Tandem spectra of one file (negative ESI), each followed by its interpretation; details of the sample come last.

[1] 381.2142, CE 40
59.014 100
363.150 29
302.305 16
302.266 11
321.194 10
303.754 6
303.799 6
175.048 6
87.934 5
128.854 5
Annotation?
Neutral losses: C2H4O2 to 321.194. Formula candidates: C17H33O9- 0.50. Assuming C17H33O9-: peaks explained: 321.194 C15H29O7-, 59.014 C2H3O2-. Observed at 969 s.

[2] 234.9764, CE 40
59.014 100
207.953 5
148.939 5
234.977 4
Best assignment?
Formula candidates: C6H4ClN2O6- 0.11. Observed at 968 s.

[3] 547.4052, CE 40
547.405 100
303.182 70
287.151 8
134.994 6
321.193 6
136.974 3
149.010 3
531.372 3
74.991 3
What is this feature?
Formula candidates: C30H59O6S- 0.40. Observed at 965 s.

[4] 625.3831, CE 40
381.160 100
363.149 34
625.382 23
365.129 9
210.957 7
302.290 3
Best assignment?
Formula candidates: C31H61O8S2- 0.85. The first would be C31H62O8S2 as [M-H]-. Assuming C31H61O8S2-: main product ions: 381.160 C16H29O8S-, 365.129 C15H25O8S-, 363.149 C16H27O7S-, 210.957 C4H3O8S-. Observed at 977 s.

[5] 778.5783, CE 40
302.286 100 C21H36N-
255.234 97 C16H31O2-
331.267 70
281.249 63 C18H33O2-
78.959 50 O3P-
288.897 43
101.136 30
Which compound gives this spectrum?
Tentative composition C45H81NO7P-. Class: Glycerophospholipids. A better scan would help confirm this. (p = 0.74). Observed at 977 s.

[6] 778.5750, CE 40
302.282 100
255.233 98 C16H31O2-
331.265 59 C22H35O2-
281.249 52 C18H33O2-
288.901 34
623.443 30
744.550 30 C45H77O6P-•
342.131 24
Identity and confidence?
Tentative composition C45H81NO7P-. A better scan would help confirm this. (p = 0.73). Observed at 978 s.

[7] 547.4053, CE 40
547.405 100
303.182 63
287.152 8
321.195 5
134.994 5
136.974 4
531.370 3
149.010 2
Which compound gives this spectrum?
Formula candidates: C30H59O6S- 0.38. Observed at 976 s.

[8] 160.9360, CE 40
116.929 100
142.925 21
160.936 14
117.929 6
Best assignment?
Likely inorganic or metal-containing ion. (p = 0.80). Observed at 964 s.

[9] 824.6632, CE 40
89.025 100 C3H5O3-
59.014 82 C2H3O2-
71.014 81 C3H3O2-
644.598 70
302.301 64
78.959 60
101.025 60 C4H5O3-
281.250 53 C18H33O2-
505.285 46
329.996 40
What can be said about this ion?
A weak lead: HexCer 42:2;O3, C48H91NO9, [M-H]-. A better scan would help confirm this. (p = 0.66). Observed at 977 s.

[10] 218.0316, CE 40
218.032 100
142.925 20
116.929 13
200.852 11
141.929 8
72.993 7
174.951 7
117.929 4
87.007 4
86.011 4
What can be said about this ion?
Likely inorganic or metal-containing ion. (p = 0.80). Observed at 972 s.

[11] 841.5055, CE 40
302.298 100 C22H38-•
639.991 63
356.300 47
142.027 45 C6H6O4-•
Identity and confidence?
Likely formula C48H75O10P ([M-H]-, ion C48H74O10P-). Class: Glycerophospholipids. A better scan would help confirm this. (p = 0.86). Observed at 973 s.

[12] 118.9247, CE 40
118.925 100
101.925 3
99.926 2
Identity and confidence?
Likely inorganic or metal-containing ion. A better scan would help confirm this. (p = 0.78). Observed at 968 s.

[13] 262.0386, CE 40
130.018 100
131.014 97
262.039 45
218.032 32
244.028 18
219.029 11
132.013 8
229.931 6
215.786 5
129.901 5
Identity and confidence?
Likely metal adduct ion. (p = 0.60). Observed at 965 s.

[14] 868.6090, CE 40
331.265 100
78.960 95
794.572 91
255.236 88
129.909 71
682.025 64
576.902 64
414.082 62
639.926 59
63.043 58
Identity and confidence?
Tentative composition C48H87NO10P-. Observed at 964 s.

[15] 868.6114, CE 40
303.234 100 C20H31O2-
302.299 68
794.563 60
283.265 57 C18H35O2-
78.959 39 O3P-
620.062 24
428.152 23
255.236 23
88.984 19
611.309 19
Annotation?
A weak lead: PC 38:4, C46H84NO8P, [M+CH3COO]-. (p = 0.68). Observed at 978 s.

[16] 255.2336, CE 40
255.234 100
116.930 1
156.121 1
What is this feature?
Tentative composition C16H31O2-. A better scan would help confirm this. Observed at 976 s.

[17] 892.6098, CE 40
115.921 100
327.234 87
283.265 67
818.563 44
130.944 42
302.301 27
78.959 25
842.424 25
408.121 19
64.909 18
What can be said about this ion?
Tentative composition C50H87NO10P-. Observed at 970 s.

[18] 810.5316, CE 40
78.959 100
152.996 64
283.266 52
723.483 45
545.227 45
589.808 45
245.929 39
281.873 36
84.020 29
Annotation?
Tentative composition C44H77NO10P-. Observed at 978 s.

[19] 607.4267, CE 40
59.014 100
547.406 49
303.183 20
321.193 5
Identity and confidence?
Neutral losses: C2H4O2 to 547.406. Observed at 975 s.

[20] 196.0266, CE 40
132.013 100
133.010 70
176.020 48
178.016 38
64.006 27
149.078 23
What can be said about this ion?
Neutral losses: H2O to 178.016, HF to 176.020. Observed at 965 s.

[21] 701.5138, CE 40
283.265 100 C18H35O2-
255.234 79 C16H31O2-
78.959 53 O3P-
302.269 43
302.309 40
152.997 32 C3H6O5P-
281.249 29 C18H33O2-
419.257 28 C21H40O6P-
458.099 24
524.249 23
What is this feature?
Likely formula C39H75O8P ([M-H]-, ion C39H74O8P-). Class: Glycerophospholipids. (p = 0.72) The spectrum may be mixed. Observed at 969 s.
Candidates for C39H75O8P [M-H]-, with the chance of each: CCCCCCCCC=CCCCCCCCC(=O)OCC(COP(=O)(O)OCC)OC(=O)CCCCCCCCCCCCCCC: 0.07 | none of these: 0.93

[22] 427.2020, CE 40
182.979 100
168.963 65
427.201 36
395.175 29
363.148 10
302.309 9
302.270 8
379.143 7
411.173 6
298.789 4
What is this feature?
Neutral losses: CH4O to 395.175. Formula candidates: C18H35O9S- 0.25. Observed at 970 s.

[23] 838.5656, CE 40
283.265 100 C18H35O2-
302.308 75 C18H40NO2-
302.268 60
751.523 60
78.959 50 O3P-
152.997 32 C3H6O5P-
412.934 31
59.014 30 C2H3O2-
548.730 28
397.958 26
Identity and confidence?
Likely the lipid PS 40:4 (C46H82NO10P, [M-H]-). A better scan would help confirm this. (p = 0.79). Observed at 967 s.

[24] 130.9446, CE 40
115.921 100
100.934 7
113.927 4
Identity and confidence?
Likely inorganic or metal-containing ion. (p = 0.80). Observed at 979 s.

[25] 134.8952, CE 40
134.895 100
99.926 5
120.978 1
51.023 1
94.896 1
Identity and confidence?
Likely inorganic or metal-containing ion. (p = 0.65). Observed at 966 s.

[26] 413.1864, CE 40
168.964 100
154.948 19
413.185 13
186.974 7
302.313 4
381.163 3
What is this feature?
Formula candidates: C17H33O9S- 0.38. Observed at 971 s.

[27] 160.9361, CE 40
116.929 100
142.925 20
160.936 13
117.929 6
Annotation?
Likely inorganic or metal-containing ion. (p = 0.80). Observed at 976 s.

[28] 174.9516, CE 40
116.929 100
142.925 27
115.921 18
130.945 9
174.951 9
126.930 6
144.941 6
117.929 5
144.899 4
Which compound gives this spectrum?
Likely inorganic or metal-containing ion. (p = 0.80). Observed at 978 s.

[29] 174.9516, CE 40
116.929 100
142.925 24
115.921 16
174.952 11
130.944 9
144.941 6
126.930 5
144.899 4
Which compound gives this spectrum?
Likely inorganic or metal-containing ion. (p = 0.80). Observed at 967 s.

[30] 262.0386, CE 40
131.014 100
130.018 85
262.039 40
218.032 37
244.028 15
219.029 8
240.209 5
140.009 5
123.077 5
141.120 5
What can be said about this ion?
Likely metal adduct ion. (p = 0.60). Observed at 976 s.

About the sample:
Source: Mus musculus
MS platform: Thermo Q Exactive HF hybrid Orbitrap
Genotype: Shank3b knockout
Material: anterior cingulate cortex
Sample: sample source: Anterior Cingulate Cortex; treatment: KO; chromatography: Reversed phase; Thermo Hypersil GOLD aQ (100 x 2.1mm,1.9um)
Title: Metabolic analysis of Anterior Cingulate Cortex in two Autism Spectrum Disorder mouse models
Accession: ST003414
